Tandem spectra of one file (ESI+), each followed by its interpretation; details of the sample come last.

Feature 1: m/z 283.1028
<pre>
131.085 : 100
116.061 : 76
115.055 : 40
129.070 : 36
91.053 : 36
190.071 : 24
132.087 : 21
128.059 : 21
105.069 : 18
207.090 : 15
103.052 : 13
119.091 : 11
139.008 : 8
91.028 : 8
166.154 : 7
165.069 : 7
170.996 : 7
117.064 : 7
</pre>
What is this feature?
Tentatively PIBTU, N=C(N)SCCc1cccc(CCSC(=N)N)c1 or a related isomer (C12H18N4S2, [M+H]+). Estimated probability 0.70. Eluted at 2.8 min.
Fragment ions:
190.071 C8H16NS2+ (C4H3N3 lost)
139.008 C4H3N4S+
131.085 C10H11+
129.070 C10H9+
115.055 C9H7+
105.069 C8H9+
91.053 C7H7+
91.028 C5H3N2+
Ranked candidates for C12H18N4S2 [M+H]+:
PIBTU, N=C(N)SCCc1cccc(CCSC(=N)N)c1, p=0.22
S,s'-(1,4-phenylene-bis(1,2-ethanediyl))bis-isothiourea, N=C(N)SCCc1ccc(CCSC(=N)N)cc1, p=0.20
other, p=0.58

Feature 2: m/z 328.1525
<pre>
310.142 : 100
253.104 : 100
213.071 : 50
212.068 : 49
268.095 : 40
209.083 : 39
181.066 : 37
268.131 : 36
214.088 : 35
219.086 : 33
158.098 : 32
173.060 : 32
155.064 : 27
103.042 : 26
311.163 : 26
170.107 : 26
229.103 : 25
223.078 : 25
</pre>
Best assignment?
[M+H]+ of C19H21NO4; best candidate, uncertain: Naloxone, C=CCN1CCC23c4c5ccc(O)c4OC2C(=O)CCC3(O)C1C5. Estimated probability 0.61. Eluted at 2.8 min.
Fragment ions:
310.142 C19H20NO3+ (H2O lost)
268.131 C17H18NO2+ (C2H4O2 lost)
268.095 C16H14NO3+ (C3H8O lost)
229.103 C18H13+ (CH9NO4 lost)
213.071 C17H9+
212.068 C13H10NO2+
181.066 C13H9O+
173.060 C11H9O2+
158.098 C11H12N+
Ranked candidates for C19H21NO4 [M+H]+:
Naloxone, C=CCN1CCC23c4c5ccc(O)c4OC2C(=O)CCC3(O)C1C5, p=0.61
O=C1CCC2(O)C3Cc4ccc(O)c5c4C2(CCN3C2CC2)C1O5, p=0.04
other, p=0.35

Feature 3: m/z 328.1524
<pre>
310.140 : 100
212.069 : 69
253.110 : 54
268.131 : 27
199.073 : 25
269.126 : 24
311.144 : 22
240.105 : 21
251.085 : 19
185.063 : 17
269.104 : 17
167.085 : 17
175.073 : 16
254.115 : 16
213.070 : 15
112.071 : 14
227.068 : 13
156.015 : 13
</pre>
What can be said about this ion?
[M+H]+ of C19H21NO4; best candidate, uncertain: Naloxone, C=CCN1CCC23c4c5ccc(O)c4OC2C(=O)CCC3(O)C1C5. Likely class: Phenanthrenes and derivatives. Estimated probability 0.57. Eluted at 2.8 min.
Fragment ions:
310.140 C19H20NO3+ (H2O lost)
268.131 C17H18NO2+ (C2H4O2 lost)
227.068 C14H11O3+
213.070 C17H9+
212.069 C13H10NO2+
199.073 C13H11O2+
167.085 C13H11+
Ranked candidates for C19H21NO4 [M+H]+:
Naloxone, C=CCN1CCC23c4c5ccc(O)c4OC2C(=O)CCC3(O)C1C5, p=0.57
C=CCN1CCC23c4c5ccc(O)c4CC1C2(O)CCC(=O)C3O5, p=0.08
O=C1CCC2(O)C3Cc4ccc(O)c5c4C2(CCN3C2CC2)C1O5, p=0.05
other, p=0.30

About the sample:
MS platform: maXis
Run type: standard
Dose: 10 µM
Extract: methanol
Dataset: NIH Pharmacologically Active Library
